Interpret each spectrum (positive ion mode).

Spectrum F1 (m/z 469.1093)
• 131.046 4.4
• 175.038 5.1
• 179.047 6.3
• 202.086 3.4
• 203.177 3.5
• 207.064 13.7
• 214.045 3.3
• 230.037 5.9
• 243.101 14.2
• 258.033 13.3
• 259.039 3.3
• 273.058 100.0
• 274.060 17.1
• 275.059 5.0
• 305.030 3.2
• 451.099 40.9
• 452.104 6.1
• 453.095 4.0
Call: Neutral losses: H2O to 451.099. Ranked ion formulas (unconfirmed): C20H25N2O7S2+ 0.31. tR 168 s.

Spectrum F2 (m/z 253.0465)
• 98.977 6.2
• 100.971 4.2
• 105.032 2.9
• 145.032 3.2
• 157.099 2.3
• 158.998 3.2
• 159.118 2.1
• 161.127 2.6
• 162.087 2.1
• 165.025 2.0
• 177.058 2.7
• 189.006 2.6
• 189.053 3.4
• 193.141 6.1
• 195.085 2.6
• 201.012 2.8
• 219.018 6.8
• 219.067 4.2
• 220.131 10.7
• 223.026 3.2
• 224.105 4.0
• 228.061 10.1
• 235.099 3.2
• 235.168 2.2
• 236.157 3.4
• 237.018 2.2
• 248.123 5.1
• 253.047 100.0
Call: Ion formula C13H10NaO4+; adduct and structure open. This ion alone may not settle the call. tR 176 s.

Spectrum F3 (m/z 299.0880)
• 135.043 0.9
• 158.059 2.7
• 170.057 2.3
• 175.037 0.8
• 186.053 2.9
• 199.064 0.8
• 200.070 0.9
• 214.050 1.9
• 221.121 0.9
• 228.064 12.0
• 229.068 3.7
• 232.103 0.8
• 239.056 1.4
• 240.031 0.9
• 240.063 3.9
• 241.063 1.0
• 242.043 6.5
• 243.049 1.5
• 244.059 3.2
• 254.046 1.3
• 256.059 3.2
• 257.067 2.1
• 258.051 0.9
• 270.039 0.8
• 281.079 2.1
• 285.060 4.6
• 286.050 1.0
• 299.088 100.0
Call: Reads as metal adduct ion. Confidence 0.57. tR 172 s.

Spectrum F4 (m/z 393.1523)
• 120.080 4.3
• 147.045 12.2
• 175.038 100.0 "C10H7O3+"
• 176.042 10.2
• 176.073 3.3
• 202.086 4.1
• 231.101 78.9 "C14H15O3+ loss of C6H10O5"
• 232.102 12.2
• 244.131 4.1
• 272.127 17.7
• 273.129 4.9
• 375.136 15.8
• 391.087 3.7
Call: C20H25O8+; most likely C20H24O8 as [M+H]+. No structure assigned. A better scan would help confirm this. Confidence 0.76. tR 169 s.
Possible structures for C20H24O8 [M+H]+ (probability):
  CC(C)=CCc1c(OC2(O)C(CO)OCC(O)C2O)ccc2ccc(=O)oc12 (7%)
  CC(C)=CCc1cc2ccc(=O)oc2cc1OC1OC(CO)C(O)C(O)C1O (5%)
  C=C(C)CCc1cc2ccc(=O)oc2cc1OC1OC(CO)C(O)C(O)C1O (3%)
  CC(C)=CCc1c(OC2OC(CO)C(O)C(O)C2O)ccc2ccc(=O)oc12 (3%)
  CC(C)=CCc1ccc2oc(=O)c(OC3OC(CO)C(O)C(O)C3O)cc2c1 (3%)
  something else (79%)

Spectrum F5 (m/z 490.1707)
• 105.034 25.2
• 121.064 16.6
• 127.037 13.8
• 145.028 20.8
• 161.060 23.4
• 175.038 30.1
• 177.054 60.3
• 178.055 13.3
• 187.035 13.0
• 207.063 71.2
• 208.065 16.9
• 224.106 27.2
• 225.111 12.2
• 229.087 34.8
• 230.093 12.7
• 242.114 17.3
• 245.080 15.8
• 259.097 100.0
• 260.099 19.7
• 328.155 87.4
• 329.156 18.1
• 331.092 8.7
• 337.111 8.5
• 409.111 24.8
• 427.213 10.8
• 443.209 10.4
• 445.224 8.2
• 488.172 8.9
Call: Low-mass fragments fit 121.064 C8H9O+. tR 161 s.

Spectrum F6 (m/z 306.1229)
• 130.064 29.4 "C9H8N+ loss of C9H8N2O2"
• 131.064 2.4
• 133.051 2.0
• 148.040 2.5
• 177.065 7.2 "C9H9N2O2+ loss of C9H7N"
• 189.059 3.5
• 198.078 2.7
• 201.054 3.8
• 222.090 6.3 "C15H12NO+ loss of C3H4N2O"
• 232.099 1.8
• 233.083 1.7
• 247.088 1.7
• 248.092 4.8
• 249.101 46.9 "C16H13N2O+ loss of C2H3NO"
• 250.106 8.5
• 261.057 5.2
• 263.081 1.7
• 289.051 4.3
• 291.097 1.7
• 306.123 100.0 "C18H16N3O2+ (precursor)"
Call: C18H16N3O2+; most likely C18H15N3O2 as [M+H]+. No structure assigned. Confidence 0.85. tR 153 s.

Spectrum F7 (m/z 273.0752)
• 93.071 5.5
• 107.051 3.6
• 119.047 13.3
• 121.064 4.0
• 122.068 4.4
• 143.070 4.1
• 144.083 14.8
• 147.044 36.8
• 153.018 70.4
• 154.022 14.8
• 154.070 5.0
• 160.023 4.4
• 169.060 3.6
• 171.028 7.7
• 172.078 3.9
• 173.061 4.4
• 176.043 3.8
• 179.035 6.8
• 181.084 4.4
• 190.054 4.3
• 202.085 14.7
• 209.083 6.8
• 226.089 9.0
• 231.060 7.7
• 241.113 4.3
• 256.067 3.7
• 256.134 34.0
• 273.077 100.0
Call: Low-mass fragments fit 169.060 C7H9N2O3+, 143.070 C7H11O3+, 121.064 C8H9O+. tR 159 s.

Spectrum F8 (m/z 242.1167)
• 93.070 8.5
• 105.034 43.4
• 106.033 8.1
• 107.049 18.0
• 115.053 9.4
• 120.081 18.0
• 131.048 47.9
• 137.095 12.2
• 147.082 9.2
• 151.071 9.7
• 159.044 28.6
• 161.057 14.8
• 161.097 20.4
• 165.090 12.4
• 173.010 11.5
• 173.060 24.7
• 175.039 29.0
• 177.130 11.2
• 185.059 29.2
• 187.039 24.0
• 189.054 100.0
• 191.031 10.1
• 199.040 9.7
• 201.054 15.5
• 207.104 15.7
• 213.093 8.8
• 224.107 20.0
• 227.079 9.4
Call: Ion formula C15H16NO2+; adduct and structure open. tR 178 s.

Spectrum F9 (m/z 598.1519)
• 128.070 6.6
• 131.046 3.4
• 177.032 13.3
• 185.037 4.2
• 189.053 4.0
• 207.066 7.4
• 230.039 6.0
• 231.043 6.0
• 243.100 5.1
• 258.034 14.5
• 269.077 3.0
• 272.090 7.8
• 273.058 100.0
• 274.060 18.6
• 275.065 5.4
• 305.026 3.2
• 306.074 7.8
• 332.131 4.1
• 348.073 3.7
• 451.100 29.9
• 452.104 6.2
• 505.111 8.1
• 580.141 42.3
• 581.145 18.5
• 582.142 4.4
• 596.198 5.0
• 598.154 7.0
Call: Neutral losses: H2O to 580.141. Ranked ion formulas (unconfirmed): C27H29NNaO13+ 0.80. If right, neutral C27H29NO13, [M+Na]+. Assuming C27H29NNaO13+: assigned ions: 580.141 C27H27NNaO12+, 505.111 C27H21O10+, 451.100 C24H19O9+, 306.074 C18H12NO4+, 272.090 C15H14NO4+, 243.100 C15H15O3+, 189.053 C11H9O3+, 128.070 C6H10NO2+. tR 175 s.

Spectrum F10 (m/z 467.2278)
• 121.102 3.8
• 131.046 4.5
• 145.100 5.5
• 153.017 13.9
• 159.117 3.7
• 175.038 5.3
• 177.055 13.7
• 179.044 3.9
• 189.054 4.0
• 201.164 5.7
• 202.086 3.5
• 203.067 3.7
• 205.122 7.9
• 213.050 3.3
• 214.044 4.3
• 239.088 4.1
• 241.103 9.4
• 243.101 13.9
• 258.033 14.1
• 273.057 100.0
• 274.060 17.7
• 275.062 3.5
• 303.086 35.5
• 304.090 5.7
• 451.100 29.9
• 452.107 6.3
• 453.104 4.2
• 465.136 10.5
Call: Best ion formula, uncertain: C24H35O9+. A better scan would help confirm this. Some main peaks are unassigned, so the spectrum may be mixed. tR 165 s.

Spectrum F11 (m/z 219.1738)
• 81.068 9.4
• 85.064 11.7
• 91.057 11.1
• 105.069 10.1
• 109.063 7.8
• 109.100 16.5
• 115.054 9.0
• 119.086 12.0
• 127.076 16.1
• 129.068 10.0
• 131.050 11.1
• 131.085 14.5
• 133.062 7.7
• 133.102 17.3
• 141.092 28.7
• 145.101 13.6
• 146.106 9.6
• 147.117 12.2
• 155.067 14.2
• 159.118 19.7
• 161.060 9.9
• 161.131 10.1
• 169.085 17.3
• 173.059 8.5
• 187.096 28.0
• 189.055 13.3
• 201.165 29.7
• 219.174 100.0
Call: Ion formula C15H23O+; adduct and structure open. tR 164 s.

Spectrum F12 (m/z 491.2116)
• 85.028 8.7 "C4H5O2+"
• 87.006 5.0 "C3H3O3+"
• 105.018 9.2 "C3H5O4+"
• 109.028 8.3 "C6H5O2+"
• 119.084 4.9 "C9H11+"
• 123.080 10.3 "C8H11O+"
• 127.038 14.8 "C6H7O3+"
• 137.131 4.7
• 145.050 8.2 "C6H9O4+"
• 147.115 4.5 "C11H15+"
• 161.132 10.2 "C12H17+"
• 165.098 5.9
• 177.054 15.2 "C10H9O3+"
• 179.143 21.8 "C12H19O+"
• 180.146 4.6
• 189.127 7.9
• 203.069 5.4 "C12H11O3+"
• 207.137 42.9 "C13H19O2+"
• 208.142 5.9
• 213.042 4.8
• 224.106 9.2
• 225.148 100.0 "C13H21O3+"
• 226.151 17.9
• 229.085 8.0 "C14H13O3+"
• 243.157 23.3 "C13H23O4+"
• 245.084 10.0
• 291.161 6.3
• 328.157 10.9
Call: C22H35O12+; most likely C22H34O12 as [M+H]+. No structure assigned. Confidence 0.86. tR 158 s.

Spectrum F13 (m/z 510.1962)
• 85.027 6.1 "C4H5O2+"
• 116.047 6.7
• 134.059 100.0 "C8H8NO+"
• 135.063 11.3
• 137.059 7.0 "C8H9O2+"
• 147.044 7.9 "C9H7O2+"
• 175.038 11.2 "C10H7O3+"
• 176.069 6.8 "C10H10NO2+"
• 179.070 12.4 "C10H11O3+"
• 191.033 9.0 "C10H7O4+"
• 203.069 15.7 "C12H11O3+"
• 206.081 7.2 "C11H12NO3+"
• 225.150 9.1
• 245.079 21.5 "C14H13O4+"
• 251.068 32.5 "C16H11O3+"
• 252.069 7.7
• 263.092 16.7 "C17H13NO2+•"
• 273.042 7.7
• 281.080 35.9
• 282.079 11.9 "C9H16NO9+"
• 285.073 37.7 "C16H13O5+"
• 296.113 30.1
• 299.088 6.4
• 332.050 12.5 "C16H12O8+•"
• 347.076 44.7
• 348.084 9.4
• 469.206 8.1
• 510.198 20.0 "C24H32NO11+ (precursor)"
Call: Best ion formula, uncertain: C24H32NO11+. Confidence 0.58. tR 159 s.

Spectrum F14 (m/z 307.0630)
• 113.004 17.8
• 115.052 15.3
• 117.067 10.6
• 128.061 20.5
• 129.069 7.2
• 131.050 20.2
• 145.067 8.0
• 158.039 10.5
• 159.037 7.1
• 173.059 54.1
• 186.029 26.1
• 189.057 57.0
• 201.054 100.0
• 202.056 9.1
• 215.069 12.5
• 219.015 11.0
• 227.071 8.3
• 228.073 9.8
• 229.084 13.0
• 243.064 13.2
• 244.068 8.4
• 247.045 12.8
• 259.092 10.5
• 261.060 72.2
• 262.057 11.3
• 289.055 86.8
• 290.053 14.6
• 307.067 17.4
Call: Low-mass fragments fit 129.069 C10H9+. tR 174 s.

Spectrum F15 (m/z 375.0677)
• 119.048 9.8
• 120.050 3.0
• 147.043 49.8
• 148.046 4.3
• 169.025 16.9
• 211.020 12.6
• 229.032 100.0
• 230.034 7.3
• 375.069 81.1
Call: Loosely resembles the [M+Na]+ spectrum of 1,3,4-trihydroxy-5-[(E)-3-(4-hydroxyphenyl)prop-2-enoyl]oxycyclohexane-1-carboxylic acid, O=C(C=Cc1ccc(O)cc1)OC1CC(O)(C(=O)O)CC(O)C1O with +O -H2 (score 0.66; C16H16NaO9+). tR 173 s.

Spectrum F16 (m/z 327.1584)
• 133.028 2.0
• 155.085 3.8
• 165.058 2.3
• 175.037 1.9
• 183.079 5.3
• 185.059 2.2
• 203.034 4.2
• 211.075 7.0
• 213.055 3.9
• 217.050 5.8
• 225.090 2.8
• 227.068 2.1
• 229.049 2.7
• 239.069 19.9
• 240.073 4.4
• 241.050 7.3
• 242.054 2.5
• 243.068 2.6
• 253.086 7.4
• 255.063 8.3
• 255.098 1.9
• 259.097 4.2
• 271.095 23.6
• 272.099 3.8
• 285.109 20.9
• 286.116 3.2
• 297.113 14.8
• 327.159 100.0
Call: Ion formula C20H23O4+; adduct and structure open. A better scan would help confirm this. tR 167 s.

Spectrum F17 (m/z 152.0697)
• 106.061 3.5
• 116.050 9.5
• 123.046 3.2
• 128.019 3.5
• 134.059 100.0 "C8H8NO+ loss of H2O"
• 135.061 7.4
• 135.120 3.0
• 152.070 47.3 "C8H10NO2+ (precursor)"
Call: C8H10NO2+; most likely C8H9NO2 as [M+H]+. No structure assigned. A better scan would help confirm this. Confidence 0.89. tR 172 s.
Possible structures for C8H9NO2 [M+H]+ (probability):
  2-Amino-3-methylbenzoic acid, Cc1cccc(C(=O)O)c1N (10%)
  something else (90%)

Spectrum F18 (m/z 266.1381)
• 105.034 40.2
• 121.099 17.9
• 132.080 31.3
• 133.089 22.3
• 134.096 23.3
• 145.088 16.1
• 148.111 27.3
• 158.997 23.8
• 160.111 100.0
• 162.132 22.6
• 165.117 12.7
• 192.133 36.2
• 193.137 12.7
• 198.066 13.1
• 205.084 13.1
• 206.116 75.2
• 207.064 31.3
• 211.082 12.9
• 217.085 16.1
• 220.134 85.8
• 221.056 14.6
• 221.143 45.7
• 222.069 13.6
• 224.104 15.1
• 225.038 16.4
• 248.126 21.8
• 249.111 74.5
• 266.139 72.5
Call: Neutral losses: NH3 to 249.111, C3H9N to 207.064, C2H4O2 to 206.116, C5H8O4 to 134.096. Low-mass fragments fit 160.111 C11H14N+, 148.111 C10H14N+, 134.096 C9H12N+, 132.080 C9H10N+. tR 178 s.

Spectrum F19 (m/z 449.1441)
• 85.028 9.4 "C4H5O2+"
• 109.063 8.2
• 121.029 40.6 "C7H5O2+"
• 121.063 52.6 "C8H9O+"
• 122.069 11.1
• 127.037 10.7 "C6H7O3+"
• 133.063 8.1 "C9H9O+"
• 137.059 20.9 "C8H9O2+"
• 149.096 7.5 "C10H13O+"
• 153.020 7.4
• 159.041 11.8
• 165.055 100.0 "C9H9O3+"
• 166.054 14.1
• 171.079 7.6 "C12H11O+"
• 177.055 10.2 "C10H9O3+"
• 181.127 8.1
• 185.095 14.3 "C13H13O+"
• 203.032 11.0
• 215.106 10.3 "C14H15O2+"
• 221.200 7.5
• 229.087 24.0
• 245.080 8.4 "C14H13O4+"
• 263.057 8.7
• 288.100 8.4
• 303.086 22.7 "C16H15O6+ loss of C6H10O4"
• 406.285 34.1
• 430.262 9.3
• 431.140 8.7
Call: Best ion formula, uncertain: C22H25O10+. Confidence 0.73. tR 163 s.

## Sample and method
Organism or sample type: Citrus sinensis
MS platform: maXis 4G
Preparation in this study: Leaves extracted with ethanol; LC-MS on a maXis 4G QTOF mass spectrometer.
This injection: method: maXis 4G LC-MS; extract: ethanol; material: leaf
Project: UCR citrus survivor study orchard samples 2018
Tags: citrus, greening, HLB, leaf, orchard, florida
